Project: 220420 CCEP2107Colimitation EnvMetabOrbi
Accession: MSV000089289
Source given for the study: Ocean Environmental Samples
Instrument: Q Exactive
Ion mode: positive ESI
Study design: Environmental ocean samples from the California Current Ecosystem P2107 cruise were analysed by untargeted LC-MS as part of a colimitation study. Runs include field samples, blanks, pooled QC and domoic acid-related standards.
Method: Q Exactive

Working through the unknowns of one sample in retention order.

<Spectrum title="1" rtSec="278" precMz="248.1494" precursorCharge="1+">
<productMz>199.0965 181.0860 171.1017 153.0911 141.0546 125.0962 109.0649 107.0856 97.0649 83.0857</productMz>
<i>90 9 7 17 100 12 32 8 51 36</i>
<label>"C10H15O4+ (CH7NO lost)" "C10H13O3+ (CH9NO2 lost)" "C9H15O3+ (C2H7NO2 lost)" "C9H13O2+ (C2H9NO3 lost)" "" "C8H13O+ (C3H9NO4 lost)" "C7H9O+ (C4H13NO4 lost)" "C8H11+ (C3H11NO5 lost)" "C6H9O+ (C5H13NO4 lost)" "C6H11+ (C5H11NO5 lost)"</label>
</Spectrum>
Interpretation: Likely formula C11H18O5 ([M+NH4]+, ion C11H22NO5+). (p = 0.99)

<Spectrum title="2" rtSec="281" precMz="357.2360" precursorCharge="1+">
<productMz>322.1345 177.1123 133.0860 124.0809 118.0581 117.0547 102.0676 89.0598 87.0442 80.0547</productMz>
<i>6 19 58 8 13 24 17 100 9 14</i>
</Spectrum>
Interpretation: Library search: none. No confident formula. Low-mass fragments fit 133.0860 C6H13O3+, 117.0547 C5H9O3+, 89.0598 C4H9O2+, 87.0442 C4H7O2+. Possible markers: 133.0860 (polyethylene glycol unit), 89.0598 (polyethylene glycol unit).

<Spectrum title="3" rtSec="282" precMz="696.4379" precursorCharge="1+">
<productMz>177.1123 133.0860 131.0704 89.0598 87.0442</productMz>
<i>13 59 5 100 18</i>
<label>"C8H17O4+" "C6H13O3+" "C6H11O3+" "C4H9O2+" "C4H7O2+"</label>
</Spectrum>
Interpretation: Likely HO-PEG15-OH, OCCOCCOCCOCCOCCOCCOCCOCCOCCOCCOCCOCCOCCOCCOCCO (C30H62O16, [M+NH4]+). (p = 0.89).
Possible structures for C30H62O16 [M+NH4]+ (probability): HO-PEG15-OH, OCCOCCOCCOCCOCCOCCOCCOCCOCCOCCOCCOCCOCCOCCOCCO (0.89); none of these (0.11)

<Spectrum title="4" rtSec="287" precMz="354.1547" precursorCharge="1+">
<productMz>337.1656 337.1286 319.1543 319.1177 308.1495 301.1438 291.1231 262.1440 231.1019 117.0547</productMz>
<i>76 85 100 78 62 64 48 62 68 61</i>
<label>"" "C17H21O7+ (NH3 lost)" "" "C17H19O6+ (H2O + NH3 lost)" "C16H22NO5+ (CH2O2 lost)" "" "C16H19O5+ (CH5NO2 lost)" "C15H20NO3+ (C2H4O4 lost)" "C14H15O3+ (C3H9NO4 lost)" "C5H9O3+"</label>
</Spectrum>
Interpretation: The ion is C17H24NO7+. (p = 1.00)

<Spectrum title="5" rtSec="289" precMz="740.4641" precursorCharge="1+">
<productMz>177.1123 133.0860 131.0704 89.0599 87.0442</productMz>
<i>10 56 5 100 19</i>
<label>"C8H17O4+" "C6H13O3+" "C6H11O3+" "C4H9O2+" "C4H7O2+"</label>
</Spectrum>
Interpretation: Likely HO-PEG16-OH, OCCOCCOCCOCCOCCOCCOCCOCCOCCOCCOCCOCCOCCOCCOCCOCCO (C32H66O17, [M+NH4]+). Likely class: Organooxygen compounds. (p = 0.84).
Possible structures for C32H66O17 [M+NH4]+ (probability): HO-PEG16-OH, OCCOCCOCCOCCOCCOCCOCCOCCOCCOCCOCCOCCOCCOCCOCCOCCO (0.84); none of these (0.16)

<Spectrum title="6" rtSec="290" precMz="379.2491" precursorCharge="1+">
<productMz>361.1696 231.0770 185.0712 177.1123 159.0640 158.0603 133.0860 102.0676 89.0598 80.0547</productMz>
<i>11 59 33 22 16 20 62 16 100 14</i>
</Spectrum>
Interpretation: Best ion formula, uncertain: C22H35O5+. (p = 0.72)

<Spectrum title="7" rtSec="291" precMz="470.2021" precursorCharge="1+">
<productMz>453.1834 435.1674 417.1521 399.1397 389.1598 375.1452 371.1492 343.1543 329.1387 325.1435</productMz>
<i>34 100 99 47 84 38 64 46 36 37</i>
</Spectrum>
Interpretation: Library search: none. No confident formula.

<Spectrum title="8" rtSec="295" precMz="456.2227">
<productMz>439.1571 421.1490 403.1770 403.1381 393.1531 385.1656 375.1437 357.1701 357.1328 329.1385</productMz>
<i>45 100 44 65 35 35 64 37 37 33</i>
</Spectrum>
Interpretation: Likely formula C22H30O9 ([M+NH4]+, ion C22H34NO9+).

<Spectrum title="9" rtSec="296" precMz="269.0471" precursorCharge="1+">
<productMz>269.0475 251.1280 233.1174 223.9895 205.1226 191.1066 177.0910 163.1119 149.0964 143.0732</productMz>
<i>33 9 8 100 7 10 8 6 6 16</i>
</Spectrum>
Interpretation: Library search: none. No confident formula. Losses from the precursor: C2H7N to 223.9895. Low-mass fragments fit 149.0964 C10H13O+.

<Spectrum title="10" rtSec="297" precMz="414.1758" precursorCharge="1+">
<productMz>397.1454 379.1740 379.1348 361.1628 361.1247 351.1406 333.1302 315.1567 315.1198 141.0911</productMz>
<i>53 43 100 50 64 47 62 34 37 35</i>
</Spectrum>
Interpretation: The ion is C19H28NO9+. This scan alone may not settle the call.

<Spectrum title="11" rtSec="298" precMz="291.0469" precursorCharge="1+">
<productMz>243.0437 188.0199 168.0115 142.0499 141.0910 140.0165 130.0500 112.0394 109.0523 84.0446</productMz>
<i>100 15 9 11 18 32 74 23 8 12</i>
<label>"C9H11N2O4S+ (CH4S lost)" "C7H10NOS2+ (C3H5NO3 lost)" "C7H6NO2S+ (C3H9NO2S lost)" "C6H8NO3+ (C4H7NOS2 lost)" "C8H13O2+ (C2H2N2O2S2 lost)" "C6H6NOS+ (C4H9NO3S lost)" "C5H8NO3+ (C5H7NOS2 lost)" "C5H6NO2+ (C5H9NO2S2 lost)" "" "C4H6NO+"</label>
</Spectrum>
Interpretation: Likely formula C10H14N2O4S2 ([M+H]+, ion C10H15N2O4S2+). (p = 0.72)

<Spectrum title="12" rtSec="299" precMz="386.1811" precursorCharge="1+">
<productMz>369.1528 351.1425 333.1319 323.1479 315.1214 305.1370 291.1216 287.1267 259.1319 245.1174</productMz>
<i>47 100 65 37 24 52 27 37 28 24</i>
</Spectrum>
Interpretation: Likely formula C18H24O8 ([M+NH4]+, ion C18H28NO8+).

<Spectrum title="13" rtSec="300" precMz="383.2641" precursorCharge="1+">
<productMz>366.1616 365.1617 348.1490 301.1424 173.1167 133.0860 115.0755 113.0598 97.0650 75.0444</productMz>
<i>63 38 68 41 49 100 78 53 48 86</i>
<label>"" "" "" "" "C9H17O3+" "C6H13O3+" "C6H11O2+" "C6H9O2+" "C6H9O+" "C3H7O2+"</label>
</Spectrum>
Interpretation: Likely formula C18H38O8 ([M+H]+, ion C18H39O8+). (p = 0.88)

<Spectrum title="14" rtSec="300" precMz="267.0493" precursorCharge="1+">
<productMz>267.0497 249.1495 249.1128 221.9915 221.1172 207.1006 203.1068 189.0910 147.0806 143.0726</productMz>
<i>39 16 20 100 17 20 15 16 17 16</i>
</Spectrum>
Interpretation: Likely formula C12H15BrN2 ([M+H]+, ion C12H16BrN2+).

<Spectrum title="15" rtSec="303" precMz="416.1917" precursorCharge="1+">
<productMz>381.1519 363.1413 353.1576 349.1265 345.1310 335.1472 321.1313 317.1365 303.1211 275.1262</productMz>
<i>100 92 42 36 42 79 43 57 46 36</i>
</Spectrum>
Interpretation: The ion is C19H30NO9+. This ion alone may not settle the call.

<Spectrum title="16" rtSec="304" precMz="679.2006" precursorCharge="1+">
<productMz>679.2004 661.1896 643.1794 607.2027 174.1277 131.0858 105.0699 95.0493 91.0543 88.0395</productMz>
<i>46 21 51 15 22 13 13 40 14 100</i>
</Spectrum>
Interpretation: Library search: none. No confident formula. Losses from the precursor: H2O to 661.1896, 2 H2O to 643.1794. Low-mass fragments fit 174.1277 C12H16N+, 131.0858 C10H11+, 105.0699 C8H9+, 95.0493 C6H7O+, 91.0543 C7H7+, 88.0395 C3H6NO2+.

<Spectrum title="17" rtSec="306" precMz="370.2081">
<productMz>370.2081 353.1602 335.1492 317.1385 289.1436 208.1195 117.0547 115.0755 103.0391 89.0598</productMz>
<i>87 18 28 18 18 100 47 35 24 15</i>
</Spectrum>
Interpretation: Best ion formula, uncertain: C15H32NO9+. This scan alone may not settle the call.

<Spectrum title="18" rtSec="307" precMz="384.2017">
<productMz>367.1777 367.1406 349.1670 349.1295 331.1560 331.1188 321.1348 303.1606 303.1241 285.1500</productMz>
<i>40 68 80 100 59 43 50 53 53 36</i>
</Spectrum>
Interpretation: Likely formula C19H26O7 ([M+NH4]+, ion C19H30NO7+).

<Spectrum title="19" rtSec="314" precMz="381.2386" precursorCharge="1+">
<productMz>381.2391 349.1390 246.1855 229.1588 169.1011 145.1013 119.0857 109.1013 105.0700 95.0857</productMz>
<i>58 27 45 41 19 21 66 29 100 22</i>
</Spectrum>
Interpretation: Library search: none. Formula candidates: C20H33N2O5+ 0.25. Low-mass fragments fit 169.1011 C13H13+, 119.0857 C9H11+, 109.1013 C8H13+, 105.0700 C8H9+, 95.0857 C7H11+.

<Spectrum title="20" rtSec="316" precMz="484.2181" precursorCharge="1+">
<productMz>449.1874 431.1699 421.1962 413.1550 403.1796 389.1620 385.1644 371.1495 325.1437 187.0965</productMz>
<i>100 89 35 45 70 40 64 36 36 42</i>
<label>"" "C23H27O8+ (2 H2O + NH3 lost)" "" "" "" "" "C22H25O6+ (CH9NO4 lost)" "C21H23O6+ (C2H11NO4 lost)" "C20H21O4+ (C3H13NO6 lost)" "C9H15O4+"</label>
</Spectrum>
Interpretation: Likely formula C23H30O10 ([M+NH4]+, ion C23H34NO10+). (p = 0.90)

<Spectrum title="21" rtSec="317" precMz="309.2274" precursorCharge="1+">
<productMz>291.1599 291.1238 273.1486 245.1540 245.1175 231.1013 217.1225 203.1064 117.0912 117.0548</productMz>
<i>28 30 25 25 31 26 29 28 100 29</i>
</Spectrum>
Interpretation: Likely formula C15H32O6 ([M+H]+, ion C15H33O6+). Some main peaks are unassigned, so the spectrum may be mixed.

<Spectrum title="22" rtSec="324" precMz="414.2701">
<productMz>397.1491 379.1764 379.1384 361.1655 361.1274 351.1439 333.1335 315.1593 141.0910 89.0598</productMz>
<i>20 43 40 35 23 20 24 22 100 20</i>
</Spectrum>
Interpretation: The ion is C18H40NO9+. This scan alone may not settle the call. Some main peaks are unassigned, so the spectrum may be mixed.

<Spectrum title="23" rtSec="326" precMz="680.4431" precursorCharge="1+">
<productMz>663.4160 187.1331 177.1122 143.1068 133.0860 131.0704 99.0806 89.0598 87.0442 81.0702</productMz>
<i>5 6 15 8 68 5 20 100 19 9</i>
<label>"C30H63O15+ (NH3 lost)" "C10H19O3+" "C8H17O4+" "C8H15O2+" "C6H13O3+" "C6H11O3+" "C6H11O+" "C4H9O2+" "C4H7O2+" "C6H9+"</label>
</Spectrum>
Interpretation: [M+NH4]+ of C30H62O15; a weak lead is OCCOCCOCCOCCOCCOCCOCCCCOCCOCCOCCOCCOCCOCCOCCO or something close to it. Likely class: Organooxygen compounds. (p = 0.52).
Possible structures for C30H62O15 [M+NH4]+ (probability): CCOCCOCCOCCOCCOCCOCCOCCOCCOCCOCCOCCOCCOCCOCCO (0.30); OCCOCCOCCOCCOCCOCCOCCCCOCCOCCOCCOCCOCCOCCOCCO (0.17); none of these (0.53)

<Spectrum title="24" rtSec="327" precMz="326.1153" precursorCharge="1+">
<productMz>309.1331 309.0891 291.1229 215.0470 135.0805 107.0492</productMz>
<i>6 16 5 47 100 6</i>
<label>"" "C15H18O5P+ (NH3 lost)" "" "C9H12O4P+ (C6H9NO lost)" "C9H11O+ (C6H10NO4P lost)" "C7H7O+"</label>
</Spectrum>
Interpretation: Tentatively CC(C)(c1ccc(O)cc1)c1ccc(OP(=O)(O)O)cc1 (C15H17O5P, [M+NH4]+). (p = 0.53).
Possible structures for C15H17O5P [M+NH4]+ (probability): CC(C)(c1ccc(O)cc1)c1ccc(OP(=O)(O)O)cc1 (0.53); none of these (0.47)

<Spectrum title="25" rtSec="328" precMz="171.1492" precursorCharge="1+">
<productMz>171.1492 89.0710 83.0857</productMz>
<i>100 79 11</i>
<label>"C9H19N2O+ (precursor)" "C3H9N2O+ (C6H10 lost)" "C6H11+ (C3H8N2O lost)"</label>
</Spectrum>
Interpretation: Likely formula C9H18N2O ([M+H]+, ion C9H19N2O+). (p = 0.93).
Possible structures for C9H18N2O [M+H]+ (probability): 2-amino-N-cyclohexylpropanamide, CC(N)C(=O)NC1CCCCC1 (0.08); 2-(methylamino)-N-(1-methylcyclopentyl)acetamide, CNCC(=O)NC1(C)CCCC1 (0.04); 1-Cyclohexyl-3-ethylurea, CCNC(=O)NC1CCCCC1 (0.04); none of these (0.84)

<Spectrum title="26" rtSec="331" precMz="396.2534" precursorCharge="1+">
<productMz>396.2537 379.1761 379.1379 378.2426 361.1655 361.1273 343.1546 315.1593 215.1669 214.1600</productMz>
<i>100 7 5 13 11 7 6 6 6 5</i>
<label>"C25H34NO3+ (precursor)" "" "" "C25H32NO2+ (H2O lost)" "" "" "" "" "C15H21N+•" "C15H20N+ (C10H14O3 lost)"</label>
</Spectrum>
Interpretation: The ion is C25H34NO3+. This scan alone may not settle the call. (p = 0.98)

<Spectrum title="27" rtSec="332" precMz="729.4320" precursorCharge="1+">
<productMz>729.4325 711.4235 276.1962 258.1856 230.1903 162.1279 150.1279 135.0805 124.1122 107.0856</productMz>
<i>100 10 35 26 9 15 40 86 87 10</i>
<label>"C40H61N2O10+ (precursor)" "C40H59N2O9+ (H2O lost)" "C17H26NO2+" "C17H24NO+" "C16H24N+" "C11H16N+" "C10H16N+" "C9H11O+" "C8H14N+" "C8H11+"</label>
</Spectrum>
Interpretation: Best ion formula, uncertain: C40H61N2O10+. (p = 0.56)

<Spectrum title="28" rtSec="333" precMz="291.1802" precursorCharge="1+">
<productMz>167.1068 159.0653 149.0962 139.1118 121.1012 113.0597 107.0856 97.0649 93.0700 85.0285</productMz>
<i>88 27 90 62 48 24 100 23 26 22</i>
<label>"" "C7H11O4+ (C7H16O2 lost)" "C10H13O+ (C4H14O5 lost)" "C9H15O+ (C5H12O5 lost)" "C9H13+ (C5H14O6 lost)" "C6H9O2+ (C8H18O4 lost)" "C8H11+ (C6H16O6 lost)" "C6H9O+ (C8H18O5 lost)" "C7H9+ (C7H18O6 lost)" "C4H5O2+"</label>
</Spectrum>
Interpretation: Likely formula C14H26O6 ([M+H]+, ion C14H27O6+). (p = 0.88)

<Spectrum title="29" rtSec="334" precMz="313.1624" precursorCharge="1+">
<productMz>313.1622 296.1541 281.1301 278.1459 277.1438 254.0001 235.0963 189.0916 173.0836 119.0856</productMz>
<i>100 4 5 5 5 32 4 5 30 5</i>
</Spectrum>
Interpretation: The ion is C14H26NaO6+. This ion alone may not settle the call.

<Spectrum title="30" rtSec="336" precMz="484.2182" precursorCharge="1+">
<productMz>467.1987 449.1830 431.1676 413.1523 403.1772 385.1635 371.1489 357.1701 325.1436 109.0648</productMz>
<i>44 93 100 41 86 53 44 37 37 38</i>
<label>"" "" "" "" "" "" "C21H23O6+ (C2H11NO4 lost)" "C21H25O5+ (C2H9NO5 lost)" "C20H21O4+ (C3H13NO6 lost)" "C7H9O+"</label>
</Spectrum>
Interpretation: The ion is C23H34NO10+. (p = 0.95)
